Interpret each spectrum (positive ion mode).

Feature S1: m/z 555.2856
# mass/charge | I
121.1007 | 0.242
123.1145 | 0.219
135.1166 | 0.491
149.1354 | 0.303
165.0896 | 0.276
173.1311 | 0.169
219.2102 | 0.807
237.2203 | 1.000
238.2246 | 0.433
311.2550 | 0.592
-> Ion formula probably C25H47O11S+. A better scan would help confirm this. tR 5.9 min.

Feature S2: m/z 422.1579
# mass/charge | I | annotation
242.1092 | 0.078 | C14H13FN3+
256.1256 | 0.106 | 
270.1403 | 1.000 | C16H17FN3+
271.1432 | 0.195 | 
284.1570 | 0.240 | C17H19FN3+
285.1583 | 0.051 | 
342.1627 | 0.103 | 
343.1677 | 0.044 | 
344.1768 | 0.139 | C19H23FN3O2+
422.1557 | 0.391 | C20H25FN3O4S+ (precursor)
-> Tentatively CC(C)c1nc(N(C)S(C)(=O)=O)nc(-c2ccc(F)cc2)c1C=CC1OCCO1 or a related isomer (C20H24FN3O4S, [M+H]+). tR 6.0 min.

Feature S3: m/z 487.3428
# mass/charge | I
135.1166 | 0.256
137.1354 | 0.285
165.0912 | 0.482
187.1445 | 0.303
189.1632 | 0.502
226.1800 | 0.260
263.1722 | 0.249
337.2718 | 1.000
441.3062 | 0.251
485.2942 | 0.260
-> Small ions: 135.1166 C10H15+. tR 6.0 min.

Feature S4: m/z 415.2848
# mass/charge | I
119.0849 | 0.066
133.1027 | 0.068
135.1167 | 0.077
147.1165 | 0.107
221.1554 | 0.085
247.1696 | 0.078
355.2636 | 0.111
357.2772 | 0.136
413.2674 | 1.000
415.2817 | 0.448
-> Ion formula C24H40NaO4+; adduct and structure open. A better scan would help confirm this. tR 6.1 min.

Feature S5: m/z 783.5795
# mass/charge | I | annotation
319.2404 | 0.051 | 
337.2525 | 0.360 | C24H33O+
338.2572 | 0.120 | 
339.2684 | 0.046 | C24H35O+
355.2632 | 1.000 | C24H35O2+
356.2665 | 0.290 | 
357.2784 | 0.473 | C24H37O2+
358.2824 | 0.131 | 
373.2733 | 0.459 | C24H37O3+
374.2780 | 0.124 | 
-> Tentatively CC(CCC(=O)O)C1CCC2C3C(O)CC4CC(OC(=O)CCC(C)C5CCC6C7C(O)CC8CC(O)CCC8(C)C7CC(O)C56C)CCC4(C)C3CCC12C or a related isomer (C48H78O8, [M+H]+). tR 6.1 min.
Candidates for C48H78O8 [M+H]+, with the chance of each: CC(CCC(=O)O)C1CCC2C3C(O)CC4CC(OC(=O)CCC(C)C5CCC6C7C(O)CC8CC(O)CCC8(C)C7CC(O)C56C)CCC4(C)C3CCC12C: 0.33; CC(CCC(=O)OC1CCC2(C)C(C1)CC(O)C1C2CC(O)C2(C)C(C(C)CCC(=O)O)CCC12)C1CCC2C3CCC4CC(O)CCC4(C)C3CC(O)C12C: 0.10; CC(CCC(=O)OC1CCC2(C)C(C1)CC(O)C1C2CC(O)C2(C)C(C(C)CCC(=O)O)CCC12)C1CCC2C3C(O)CC4CC(O)CCC4(C)C3CCC12C: 0.07; none of these: 0.50

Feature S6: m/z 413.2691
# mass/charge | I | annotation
119.0846 | 0.061 | 
133.0982 | 0.062 | 
147.1173 | 0.077 | C11H15+
159.1178 | 0.051 | C12H15+
187.1479 | 0.056 | C14H19+
211.1542 | 0.056 | 
213.1621 | 0.048 | 
337.2523 | 0.088 | C24H33O+
355.2621 | 0.164 | 
413.2671 | 1.000 | C24H38NaO4+ (precursor)
-> C24H38NaO4+; most likely C24H38O4 as [M+Na]+. No structure assigned. Class: Steroids and steroid derivatives. tR 6.1 min.
Candidates for C24H38O4 [M+Na]+, with the chance of each: 3a,7k-chenodeoxy-cholic-acid, CC(CCC(=O)O)C1CCC2C3C(=O)CC4CC(O)CCC4(C)C3CCC12C: 0.26; 12-Ketolithocholic acid, CC(CCC(=O)O)C1CCC2C3CCC4CC(O)CCC4(C)C3CC(=O)C12C: 0.12; Apocholic acid, CC(CCC(=O)O)C1CCC2=C3CCC4CC(O)CCC4(C)C3CC(O)C21C: 0.07; 12alpha-hydroxy-3-oxo-5beta-cholan-24-oate, CC(CCC(=O)O)C1CCC2C3CCC4CC(=O)CCC4(C)C3CC(O)C12C: 0.06; none of these: 0.49

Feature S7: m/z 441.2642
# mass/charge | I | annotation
98.9849 | 0.176 | H4O4P+
109.1021 | 0.024 | 
123.1173 | 0.022 | 
155.0106 | 0.369 | C3H8O5P+
173.0212 | 0.036 | 
268.2643 | 0.188 | 
269.2660 | 0.046 | 
299.2581 | 1.000 | C18H35O3+
300.2612 | 0.229 | 
301.2657 | 0.036 | 
-> Ion formula probably C20H42O8P+. A better scan would help confirm this. tR 6.2 min.
Candidates for C20H41O8P [M+H]+, with the chance of each: CCCCCCCCCCCCCC(=O)OCC(O)COP(=O)(O)OCC(C)O: 0.14; CCCCCCCCCCCCCCCC(=O)OC(COCO)COP(=O)(O)O: 0.08; [(2R)-2-hydroperoxy-3-phosphonooxypropyl] heptadecanoate, CCCCCCCCCCCCCCCCC(=O)OCC(COP(=O)(O)O)OO: 0.08; none of these: 0.70

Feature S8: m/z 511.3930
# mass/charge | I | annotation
137.1076 | 1.000 | C8H13N2+
138.1098 | 0.120 | 
229.1616 | 0.094 | 
321.2557 | 0.204 | 
339.2660 | 0.305 | C19H35N2O3+
340.2719 | 0.099 | 
457.3562 | 0.106 | C32H45N2+
475.3671 | 0.399 | C32H47N2O+
476.3723 | 0.129 | 
493.3817 | 0.155 | C32H49N2O2+
-> Tentatively CC(CCC(=O)NCCNc1ccccc1)C1CCC2C3CCC4CC(O)CCC4(C)C3CC(O)C12C or a related isomer (C32H50N2O3, [M+H]+). Class: Steroids and steroid derivatives. tR 6.2 min.

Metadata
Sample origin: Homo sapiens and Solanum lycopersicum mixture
MS platform: maXis
Study design: Benchmark dataset of defined mixtures of four extracts (NIST human serum, two human fecal samples, tomato seedling) at different ratios, run in triplicate. Three chromatographic conditions were run on a qTOF to test ordination methods.
Sample: extract: 70/30 methanol/water, SPE Oasis HLB; serum percent: 0; material: mixture of human serum (NIST SRM 1950), human fecal extracts and tomato seedling extract
Data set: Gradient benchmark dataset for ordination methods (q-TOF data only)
